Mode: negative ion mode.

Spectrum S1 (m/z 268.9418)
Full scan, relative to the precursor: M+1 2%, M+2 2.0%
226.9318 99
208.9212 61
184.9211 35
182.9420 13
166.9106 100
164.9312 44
Reads as inorganic or metal-containing ion. Confidence 0.80. Eluted at 27.5 min.

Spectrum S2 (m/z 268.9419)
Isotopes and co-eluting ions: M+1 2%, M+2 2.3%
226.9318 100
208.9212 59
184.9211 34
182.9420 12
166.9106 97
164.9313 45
Reads as inorganic or metal-containing ion. Confidence 0.80. Eluted at 27.4 min.

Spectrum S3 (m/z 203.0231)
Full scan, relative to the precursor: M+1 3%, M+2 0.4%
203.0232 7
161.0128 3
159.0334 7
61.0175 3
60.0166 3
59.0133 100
By mass alone: 59.0133 C2H3O2-. Ranked ion formulas (unconfirmed): C6H8N2O4P-, score 0.24; C4H11O7S-, score 0.21. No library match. Eluted at 27.5 min.

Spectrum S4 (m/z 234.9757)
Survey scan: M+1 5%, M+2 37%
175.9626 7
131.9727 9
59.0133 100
By mass alone: 59.0133 C2H3O2-. Ranked ion formulas (unconfirmed): C6H4ClN2O6-, score 0.20. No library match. Eluted at 27.4 min.

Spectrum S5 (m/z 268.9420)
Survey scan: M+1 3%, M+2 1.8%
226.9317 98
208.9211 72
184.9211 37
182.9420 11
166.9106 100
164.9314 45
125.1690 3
Reads as inorganic or metal-containing ion. Confidence 0.80. Eluted at 27.3 min.

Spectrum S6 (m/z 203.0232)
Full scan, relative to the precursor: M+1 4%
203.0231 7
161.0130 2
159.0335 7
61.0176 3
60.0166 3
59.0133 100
By mass alone: 59.0133 C2H3O2-. Ranked ion formulas (unconfirmed): C4H11O7S-, score 0.33; C6H8N2O4P-, score 0.26. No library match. Eluted at 27.6 min.

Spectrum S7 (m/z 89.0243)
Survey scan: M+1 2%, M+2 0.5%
89.0243 100 C3H5O3- (precursor)
69.8882 2
60.9925 19 CHO3- loss of C2H4
59.0133 42 C2H3O2- loss of CH2O
C3H5O3-; most likely C3H6O3 as [M-H]-. No structure assigned. Confidence 0.89. Eluted at 27.6 min.
Candidates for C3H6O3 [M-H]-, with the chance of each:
3-hydroxypropionic acid, O=C(O)CCO, p=49%
Dihydroxyacetone, O=C(CO)CO, p=14%
oxetane-2,2-diol, OC1(O)CCO1, p=3%
other, p=34%

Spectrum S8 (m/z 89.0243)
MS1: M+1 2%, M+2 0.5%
89.0243 100 C3H5O3- (precursor)
80.9820 2
64.0760 2
62.9709 2
60.9925 18 CHO3- loss of C2H4
59.0133 56 C2H3O2- loss of CH2O
Best ion formula, uncertain: C3H5O3-. Confidence 0.73. Eluted at 27.5 min.

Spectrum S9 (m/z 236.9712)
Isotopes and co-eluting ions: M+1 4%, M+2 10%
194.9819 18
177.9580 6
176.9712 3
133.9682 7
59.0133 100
By mass alone: 59.0133 C2H3O2-. Ranked ion formulas (unconfirmed): C6H5O8S-, score 0.72. If right, neutral C6H6O8S, [M-H]-. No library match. Eluted at 27.2 min.

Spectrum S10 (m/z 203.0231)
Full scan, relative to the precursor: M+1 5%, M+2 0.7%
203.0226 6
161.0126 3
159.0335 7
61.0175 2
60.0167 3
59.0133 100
By mass alone: 59.0133 C2H3O2-. Ranked ion formulas (unconfirmed): C4H11O7S-, score 0.25; C6H8N2O4P-, score 0.24. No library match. Eluted at 27.7 min.

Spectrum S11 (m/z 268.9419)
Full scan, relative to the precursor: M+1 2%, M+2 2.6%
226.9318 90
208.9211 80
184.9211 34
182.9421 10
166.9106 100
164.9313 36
Reads as inorganic or metal-containing ion. Confidence 0.80. Eluted at 27.7 min.

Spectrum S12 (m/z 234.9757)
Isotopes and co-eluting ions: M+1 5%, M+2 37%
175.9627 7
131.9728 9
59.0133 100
By mass alone: 59.0133 C2H3O2-. Ranked ion formulas (unconfirmed): C6H4ClN2O6-, score 0.19. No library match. Eluted at 27.7 min.

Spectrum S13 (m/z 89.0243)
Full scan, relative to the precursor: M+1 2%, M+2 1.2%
89.0243 100 C3H5O3- (precursor)
87.0084 4
60.9926 19 CHO3- loss of C2H4
59.0133 41 C2H3O2- loss of CH2O
C3H5O3-; most likely C3H6O3 as [M-H]-. No structure assigned. Confidence 0.89. Eluted at 27.4 min.
Candidates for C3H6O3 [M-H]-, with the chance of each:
3-hydroxypropionic acid, O=C(O)CCO, p=49%
Dihydroxyacetone, O=C(CO)CO, p=14%
oxetane-2,2-diol, OC1(O)CCO1, p=3%
other, p=34%

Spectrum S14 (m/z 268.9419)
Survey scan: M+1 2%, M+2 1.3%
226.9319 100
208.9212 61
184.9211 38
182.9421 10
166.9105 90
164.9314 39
Reads as inorganic or metal-containing ion. Confidence 0.80. Eluted at 27.2 min.

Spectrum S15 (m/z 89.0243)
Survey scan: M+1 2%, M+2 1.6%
89.0243 100 C3H5O3- (precursor)
87.0913 3
60.9926 17 CHO3- loss of C2H4
59.0133 51 C2H3O2- loss of CH2O
57.9092 3
56.0523 3
C3H5O3-; most likely C3H6O3 as [M-H]-. No structure assigned. Confidence 0.85. Eluted at 27.1 min.
Candidates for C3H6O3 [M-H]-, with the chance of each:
2-methyloxirane-2,3-diol, CC1(O)OC1O, p=11%
Methoxyacetic acid, COCC(=O)O, p=11%
3-hydroxypropionic acid, O=C(O)CCO, p=10%
prop-1-ene-1,1,3-triol, OCC=C(O)O (in silico), p=4%
other, p=64%

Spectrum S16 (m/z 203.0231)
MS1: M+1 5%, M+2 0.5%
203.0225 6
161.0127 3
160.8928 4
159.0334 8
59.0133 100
By mass alone: 59.0133 C2H3O2-. Ranked ion formulas (unconfirmed): C6H8N2O4P-, score 0.33; C4H11O7S-, score 0.28. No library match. Eluted at 27.3 min.

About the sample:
Sample origin: Mus musculus
Mass spectrometer: Thermo Exactive Plus Orbitrap
Preparation in this study: BMDMs stimulated 9 h, harvested in cold saline; three-phase chloroform/methanol/water extraction, aqueous phase dried; HILIC amide column, Q Exactive Orbitrap, positive and negative mode, data-dependent MS2.
Material: bone marrow-derived macrophages
Method: HILIC, negative mode
Genotype: wild type
Treatment: cystine starvation
Time: 9 h
Data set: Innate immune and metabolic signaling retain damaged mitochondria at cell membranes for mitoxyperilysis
